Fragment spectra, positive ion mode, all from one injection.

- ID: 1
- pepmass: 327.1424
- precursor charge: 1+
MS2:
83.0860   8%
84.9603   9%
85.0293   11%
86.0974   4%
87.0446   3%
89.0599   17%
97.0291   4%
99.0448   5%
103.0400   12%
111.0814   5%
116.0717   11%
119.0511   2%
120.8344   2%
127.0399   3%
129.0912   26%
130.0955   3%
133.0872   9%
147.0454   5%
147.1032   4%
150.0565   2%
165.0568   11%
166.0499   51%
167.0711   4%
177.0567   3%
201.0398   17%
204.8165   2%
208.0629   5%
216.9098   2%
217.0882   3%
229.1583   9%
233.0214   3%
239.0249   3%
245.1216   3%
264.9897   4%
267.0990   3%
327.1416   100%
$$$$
Best ion formula, uncertain: C14H24NaO7+. This ion alone may not settle the call. Retention 1.9 min.

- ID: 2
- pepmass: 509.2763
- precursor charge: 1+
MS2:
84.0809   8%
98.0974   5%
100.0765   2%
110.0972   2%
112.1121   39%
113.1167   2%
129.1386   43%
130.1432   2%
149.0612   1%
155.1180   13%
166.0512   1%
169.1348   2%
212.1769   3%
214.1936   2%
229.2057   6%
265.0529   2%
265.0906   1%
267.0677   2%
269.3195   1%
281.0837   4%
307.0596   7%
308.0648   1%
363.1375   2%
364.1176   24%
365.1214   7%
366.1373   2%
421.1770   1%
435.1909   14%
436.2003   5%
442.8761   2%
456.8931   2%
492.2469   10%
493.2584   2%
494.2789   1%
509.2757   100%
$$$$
C28H37N4O5+; most likely C28H36N4O5 as [M+H]+. No structure assigned. Confidence 0.80. Retention 1.9 min.
Annotated peaks: 509.2757 = C28H37N4O5+ (precursor) | 436.2003 = C25H28N2O5+• | 435.1909 = C25H27N2O5+ (loss of C3H10N2) | 364.1176 = C21H18NO5+ | 307.0596 = C18H11O5+ | 155.1180 = C8H15N2O+ | 129.1386 = C7H17N2+ | 112.1121 = C7H14N+ | 100.0765 = C5H10NO+ | 98.0974 = C6H12N+ | 84.0809 = C5H10N+

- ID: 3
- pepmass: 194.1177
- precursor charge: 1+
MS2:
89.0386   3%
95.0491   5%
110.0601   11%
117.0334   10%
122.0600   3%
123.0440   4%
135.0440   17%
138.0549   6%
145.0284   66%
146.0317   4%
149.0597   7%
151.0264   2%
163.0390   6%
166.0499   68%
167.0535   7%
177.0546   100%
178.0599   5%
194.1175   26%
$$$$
Best ion formula, uncertain: C11H16NO2+. Some main peaks are unassigned, so the spectrum may be mixed. Retention 1.9 min.

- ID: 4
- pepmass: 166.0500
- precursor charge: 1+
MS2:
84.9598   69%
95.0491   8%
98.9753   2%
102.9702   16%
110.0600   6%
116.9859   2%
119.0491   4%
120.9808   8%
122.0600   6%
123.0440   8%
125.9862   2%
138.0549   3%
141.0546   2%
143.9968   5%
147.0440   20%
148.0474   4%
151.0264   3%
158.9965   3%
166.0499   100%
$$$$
The ion is C8H8NO3+. May be an in-source fragment. Some main peaks are unassigned, so the spectrum may be mixed. Retention 1.9 min.

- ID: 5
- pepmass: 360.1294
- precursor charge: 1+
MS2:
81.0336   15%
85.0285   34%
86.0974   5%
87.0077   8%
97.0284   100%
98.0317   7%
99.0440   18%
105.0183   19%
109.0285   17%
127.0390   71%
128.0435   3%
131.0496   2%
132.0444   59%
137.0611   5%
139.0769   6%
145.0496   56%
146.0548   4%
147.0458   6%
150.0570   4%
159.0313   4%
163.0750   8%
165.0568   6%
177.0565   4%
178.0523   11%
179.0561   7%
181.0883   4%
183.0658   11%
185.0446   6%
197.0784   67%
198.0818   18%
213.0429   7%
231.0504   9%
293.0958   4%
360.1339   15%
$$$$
Best ion formula, uncertain: C15H22NO9+. Confidence 0.88. Retention 1.9 min.
Annotated peaks: 231.0504 = C9H11O7+ | 185.0446 = C8H9O5+ | 183.0658 = C9H11O4+ | 163.0750 = C10H11O2+ | 145.0496 = C6H9O4+ | 127.0390 = C6H7O3+ | 109.0285 = C6H5O2+ | 105.0183 = C3H5O4+ | 99.0440 = C5H7O2+ | 97.0284 = C5H5O2+ | 87.0077 = C3H3O3+ | 85.0285 = C4H5O2+ | 81.0336 = C5H5O+

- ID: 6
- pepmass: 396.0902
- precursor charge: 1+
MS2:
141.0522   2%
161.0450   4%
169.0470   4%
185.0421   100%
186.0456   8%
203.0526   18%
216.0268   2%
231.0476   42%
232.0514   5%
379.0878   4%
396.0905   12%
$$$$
[M+Na]+ of C15H19NO10; probably DIMBOA + O-Hex, COc1ccc2c(c1)OC(OC1OC(CO)C(O)C(O)C1O)C(=O)N2O or a near isomer. Confidence 0.86. Retention 2.0 min.
Annotated peaks: 396.0905 = C15H19NNaO10+ (precursor) | 231.0476 = C7H12NaO7+ | 203.0526 = C6H12NaO6+ | 185.0421 = C6H10NaO5+
Possible structures for C15H19NO10 [M+Na]+ (probability): 0.86 DIMBOA + O-Hex, COc1ccc2c(c1)OC(OC1OC(CO)C(O)C(O)C1O)C(=O)N2O | 0.14 none of these

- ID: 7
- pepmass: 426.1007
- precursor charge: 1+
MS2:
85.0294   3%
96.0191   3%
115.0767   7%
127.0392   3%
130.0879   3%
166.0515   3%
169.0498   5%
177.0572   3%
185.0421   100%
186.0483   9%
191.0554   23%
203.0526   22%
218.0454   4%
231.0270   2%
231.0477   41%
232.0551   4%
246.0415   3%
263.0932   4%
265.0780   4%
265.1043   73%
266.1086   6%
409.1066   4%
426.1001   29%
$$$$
C16H21NNaO11+; most likely C16H21NO11 as [M+Na]+. No structure assigned. Likely class: Organooxygen compounds. This scan alone may not settle the call. Confidence 0.87. Retention 2.1 min.
Annotated peaks: 426.1001 = C16H21NNaO11+ (precursor) | 265.1043 = C12H18NaO5+ | 231.0477 = C7H12NaO7+ | 203.0526 = C6H12NaO6+ | 191.0554 = C7H11O6+ | 185.0421 = C6H10NaO5+ | 169.0498 = C8H9O4+
Possible structures for C16H21NO11 [M+Na]+ (probability): 0.38 COc1ccc2c(c1OC)OC(OC1OC(CO)C(O)C(O)C1O)C(=O)N2O | 0.04 COc1ccc2c(c1)OC(O)(C1(O)C(O)OC(CO)C(O)C1O)C(=O)N2OC | 0.03 COc1cc2c(cc1OC)N(O)C(=O)C(OC1OC(CO)C(O)C(O)C1O)O2 (in silico) | 0.03 COc1c(CO)ccc2c1OC(OC1OC(CO)C(O)C(O)C1O)C(=O)N2O | 0.52 none of these

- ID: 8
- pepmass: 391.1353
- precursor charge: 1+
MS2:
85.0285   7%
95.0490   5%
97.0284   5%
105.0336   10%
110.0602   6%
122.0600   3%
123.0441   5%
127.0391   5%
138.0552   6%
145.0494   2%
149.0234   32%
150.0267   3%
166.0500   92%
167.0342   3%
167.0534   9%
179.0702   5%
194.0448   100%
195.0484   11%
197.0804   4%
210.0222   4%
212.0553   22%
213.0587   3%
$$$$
[M+NH4]+ of C15H19NO10; probably DIMBOA + O-Hex, COc1ccc2c(c1)OC(OC1OC(CO)C(O)C(O)C1O)C(=O)N2O or a near isomer. Likely class: Organooxygen compounds. Confidence 0.89. Retention 2.1 min.
Annotated peaks: 212.0553 = C9H10NO5+ | 194.0448 = C9H8NO4+ | 179.0702 = C10H11O3+ | 166.0500 = C8H8NO3+ | 149.0234 = C8H5O3+ | 138.0552 = C7H8NO2+ | 127.0391 = C6H7O3+ | 123.0441 = C7H7O2+ | 110.0602 = C6H8NO+ | 105.0336 = C7H5O+ | 97.0284 = C5H5O2+ | 95.0490 = C6H7O+ | 85.0285 = C4H5O2+
Possible structures for C15H19NO10 [M+NH4]+ (probability): 0.89 DIMBOA + O-Hex, COc1ccc2c(c1)OC(OC1OC(CO)C(O)C(O)C1O)C(=O)N2O | 0.11 none of these

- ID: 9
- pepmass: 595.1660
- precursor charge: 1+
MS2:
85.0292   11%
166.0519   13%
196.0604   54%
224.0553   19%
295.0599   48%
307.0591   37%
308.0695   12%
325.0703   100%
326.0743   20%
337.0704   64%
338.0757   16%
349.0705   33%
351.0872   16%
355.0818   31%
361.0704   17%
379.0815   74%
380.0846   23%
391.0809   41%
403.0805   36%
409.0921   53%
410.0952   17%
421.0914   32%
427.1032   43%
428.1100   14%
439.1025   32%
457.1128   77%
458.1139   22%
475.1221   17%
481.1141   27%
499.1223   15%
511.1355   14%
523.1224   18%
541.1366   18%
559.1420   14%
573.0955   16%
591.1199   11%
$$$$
The ion is C27H31O15+. Retention 2.1 min.

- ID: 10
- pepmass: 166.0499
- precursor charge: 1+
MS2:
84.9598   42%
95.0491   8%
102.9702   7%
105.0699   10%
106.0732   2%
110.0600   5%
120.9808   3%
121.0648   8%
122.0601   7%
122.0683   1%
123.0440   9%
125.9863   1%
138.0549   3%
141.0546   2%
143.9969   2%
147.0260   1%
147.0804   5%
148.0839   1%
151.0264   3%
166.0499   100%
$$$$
The ion is C8H8NO3+. May be an in-source fragment. Retention 2.1 min.

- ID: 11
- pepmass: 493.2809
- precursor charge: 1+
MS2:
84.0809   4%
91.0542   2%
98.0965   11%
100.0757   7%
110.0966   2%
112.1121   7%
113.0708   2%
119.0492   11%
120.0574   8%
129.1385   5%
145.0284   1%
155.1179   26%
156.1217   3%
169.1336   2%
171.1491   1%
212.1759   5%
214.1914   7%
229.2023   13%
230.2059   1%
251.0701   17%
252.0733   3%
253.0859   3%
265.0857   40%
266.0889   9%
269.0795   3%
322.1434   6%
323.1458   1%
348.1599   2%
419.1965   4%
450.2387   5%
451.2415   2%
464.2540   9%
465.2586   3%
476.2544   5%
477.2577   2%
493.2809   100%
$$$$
[M+H]+ of C28H36N4O4; a weak lead is O=C1C2c3cc(ccc3OC2c2ccc(O)cc2)C2CC(O)=NCCCN1CCCCNCCCN2 or something close to it. Likely class: 2-arylbenzofuran flavonoids. Confidence 0.52. Retention 2.1 min.
Annotated peaks: 493.2809 = C28H37N4O4+ (precursor) | 476.2544 = C28H34N3O4+ (loss of NH3) | 464.2540 = C27H34N3O4+ (loss of CH3N) | 450.2387 = C26H32N3O4+ (loss of C2H5N) | 419.1965 = C25H27N2O4+ (loss of C3H10N2) | 348.1599 = C22H22NO3+ | 322.1434 = C20H20NO3+ | 265.0857 = C17H13O3+ | 253.0859 = C16H13O3+ | 251.0701 = C16H11O3+ | 229.2023 = C11H25N4O+ | 214.1914 = C11H24N3O+ | 212.1759 = C11H22N3O+ | 169.1336 = C9H17N2O+ | 155.1179 = C8H15N2O+ | 129.1385 = C7H17N2+ | 120.0574 = C8H8O+• | 119.0492 = C8H7O+ | 113.0708 = C5H9N2O+ | 112.1121 = C7H14N+ | 110.0966 = C7H12N+ | 100.0757 = C5H10NO+ | 98.0965 = C6H12N+ | 91.0542 = C7H7+ | 84.0809 = C5H10N+
Possible structures for C28H36N4O4 [M+H]+ (probability): 0.35 O=C1C2c3cc(ccc3OC2c2ccc(O)cc2)C2CC(O)=NCCCN1CCCCNCCCN2 | 0.12 O=C1CC2NCCCNCCCCN(CCCN1)C(=O)C=Cc1ccc(O)c(c1)Oc1ccc2cc1 | 0.11 O=C1CC2NCCCNCCCCN(CCCN1)C(=O)C1c3c(cccc32)OC1c1ccc(O)cc1 | 0.06 O=C1CC2NCCCCNCCCN(CCCN1)C(=O)C1c3cc2ccc3OC1c1ccc(O)cc1 | 0.36 none of these

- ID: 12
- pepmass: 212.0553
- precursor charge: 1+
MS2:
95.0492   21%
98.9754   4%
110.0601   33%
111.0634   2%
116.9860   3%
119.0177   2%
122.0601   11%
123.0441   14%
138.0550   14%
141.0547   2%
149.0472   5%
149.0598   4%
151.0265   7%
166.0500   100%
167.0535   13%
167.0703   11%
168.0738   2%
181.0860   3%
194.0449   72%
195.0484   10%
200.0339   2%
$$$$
Likely DIMBOA, COc1ccc2c(c1)OC(O)C(=O)N2O (C9H9NO5, [M+H]+). Likely class: Benzoxazines. Confidence 0.78. Retention 2.2 min.
Annotated peaks: 194.0449 = C9H8NO4+ (loss of H2O) | 166.0500 = C8H8NO3+ (loss of CH2O2) | 138.0550 = C7H8NO2+ (loss of C2H2O3) | 123.0441 = C7H7O2+ (loss of C2H3NO3) | 122.0601 = C7H8NO+ (loss of C2H2O4) | 110.0601 = C6H8NO+ | 95.0492 = C6H7O+
Possible structures for C9H9NO5 [M+H]+ (probability): 0.78 DIMBOA, COc1ccc2c(c1)OC(O)C(=O)N2O | 0.22 none of these

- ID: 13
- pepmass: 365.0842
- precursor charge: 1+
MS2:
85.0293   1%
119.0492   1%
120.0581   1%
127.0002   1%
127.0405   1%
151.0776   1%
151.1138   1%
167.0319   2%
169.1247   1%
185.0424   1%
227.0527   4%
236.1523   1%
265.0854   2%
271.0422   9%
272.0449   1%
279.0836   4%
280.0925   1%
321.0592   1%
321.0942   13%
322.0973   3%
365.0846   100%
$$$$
[M+Na]+ of C15H18O9; a weak lead is O=C(O)CC(=O)OCC1OC(Oc2ccccc2)C(O)C(O)C1O or something close to it. Confidence 0.67. Retention 2.2 min.
Annotated peaks: 365.0846 = C15H18NaO9+ (precursor) | 321.0942 = C14H18NaO7+ (loss of CO2) | 279.0836 = C12H16NaO6+ (loss of C3H2O3) | 271.0422 = C9H12NaO8+ (loss of C6H6O) | 227.0527 = C8H12NaO6+ | 185.0424 = C6H10NaO5+ | 167.0319 = C6H8NaO4+ | 127.0002 = C3H4NaO4+ | 119.0492 = C8H7O+ | 85.0293 = C4H5O2+
Possible structures for C15H18O9 [M+Na]+ (probability): 0.67 O=C(O)CC(=O)OCC1OC(Oc2ccccc2)C(O)C(O)C1O | 0.33 none of these

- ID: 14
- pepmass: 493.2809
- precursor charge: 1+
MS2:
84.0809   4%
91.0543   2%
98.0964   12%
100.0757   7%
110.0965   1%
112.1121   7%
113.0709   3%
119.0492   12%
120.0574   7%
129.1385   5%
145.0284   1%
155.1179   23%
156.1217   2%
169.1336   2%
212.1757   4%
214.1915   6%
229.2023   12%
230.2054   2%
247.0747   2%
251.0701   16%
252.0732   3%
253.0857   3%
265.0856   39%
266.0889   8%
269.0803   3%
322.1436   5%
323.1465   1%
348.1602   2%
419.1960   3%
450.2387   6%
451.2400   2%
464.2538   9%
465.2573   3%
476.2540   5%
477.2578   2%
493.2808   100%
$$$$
[M+H]+ of C28H36N4O4; a weak lead is O=C1CC2NCCCNCCCCN(CCCN1)C(=O)C1c3c(cccc32)OC1c1ccc(O)cc1 or something close to it. Confidence 0.51. Retention 2.2 min.
Annotated peaks: 493.2808 = C28H37N4O4+ (precursor) | 476.2540 = C28H34N3O4+ (loss of NH3) | 464.2538 = C27H34N3O4+ (loss of CH3N) | 450.2387 = C26H32N3O4+ (loss of C2H5N) | 419.1960 = C25H27N2O4+ (loss of C3H10N2) | 348.1602 = C22H22NO3+ | 322.1436 = C20H20NO3+ | 269.0803 = C16H13O4+ | 265.0856 = C17H13O3+ | 253.0857 = C16H13O3+ | 251.0701 = C16H11O3+ | 247.0747 = C17H11O2+ | 229.2023 = C11H25N4O+ | 214.1915 = C11H24N3O+ | 212.1757 = C11H22N3O+ | 169.1336 = C9H17N2O+ | 155.1179 = C8H15N2O+ | 129.1385 = C7H17N2+ | 120.0574 = C8H8O+• | 119.0492 = C8H7O+ | 113.0709 = C5H9N2O+ | 112.1121 = C7H14N+ | 100.0757 = C5H10NO+ | 98.0964 = C6H12N+ | 91.0543 = C7H7+ | 84.0809 = C5H10N+
Possible structures for C28H36N4O4 [M+H]+ (probability): 0.27 O=C1C2c3cc(ccc3OC2c2ccc(O)cc2)C2CC(O)=NCCCN1CCCCNCCCN2 | 0.15 O=C1CC2NCCCNCCCCN(CCCN1)C(=O)C=Cc1ccc(O)c(c1)Oc1ccc2cc1 | 0.14 O=C1CC2NCCCNCCCCN(CCCN1)C(=O)C1c3c(cccc32)OC1c1ccc(O)cc1 | 0.44 none of these

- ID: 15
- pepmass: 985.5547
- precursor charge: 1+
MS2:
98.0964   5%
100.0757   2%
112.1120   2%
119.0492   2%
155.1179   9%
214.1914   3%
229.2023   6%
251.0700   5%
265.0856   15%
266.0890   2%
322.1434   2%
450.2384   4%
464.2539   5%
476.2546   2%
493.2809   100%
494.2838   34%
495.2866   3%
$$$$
Best ion formula, uncertain: C56H73N8O8+. Confidence 0.62. Retention 2.2 min.
Annotated peaks: 251.0700 = C16H11O3+ | 229.2023 = C11H25N4O+ | 155.1179 = C8H15N2O+ | 98.0964 = C6H12N+

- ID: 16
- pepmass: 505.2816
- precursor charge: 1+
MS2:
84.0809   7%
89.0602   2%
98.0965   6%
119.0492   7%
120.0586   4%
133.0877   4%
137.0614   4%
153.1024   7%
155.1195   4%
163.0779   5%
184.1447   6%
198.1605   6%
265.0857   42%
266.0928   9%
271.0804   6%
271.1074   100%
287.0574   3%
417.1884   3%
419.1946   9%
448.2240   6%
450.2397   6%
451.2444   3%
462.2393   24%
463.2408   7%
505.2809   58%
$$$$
Best ion formula, uncertain: C29H37N4O4+. This ion alone may not settle the call. Confidence 0.80. Retention 2.2 min.
Annotated peaks: 505.2809 = C29H37N4O4+ (precursor) | 462.2393 = C27H32N3O4+ (loss of C2H5N) | 450.2397 = C26H32N3O4+ (loss of C3H5N) | 448.2240 = C26H30N3O4+ (loss of C3H7N) | 271.1074 = C15H15N2O3+ | 266.0928 = C15H12N3O2+ | 265.0857 = C17H13O3+ | 198.1605 = C10H20N3O+ | 184.1447 = C9H18N3O+ | 153.1024 = C8H13N2O+ | 119.0492 = C8H7O+ | 98.0965 = C6H12N+ | 84.0809 = C5H10N+

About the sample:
Sample origin: Zea mays with Bacillus subtilis
Mass spectrometer: Q-Exactive
Preparation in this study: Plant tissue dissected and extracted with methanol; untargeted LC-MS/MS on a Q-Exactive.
Material: corn plant tissue
Extract: methanol
Treatment: Bacillus subtilis inoculation
Study: Corn-Bacillus Interaction V
Keywords: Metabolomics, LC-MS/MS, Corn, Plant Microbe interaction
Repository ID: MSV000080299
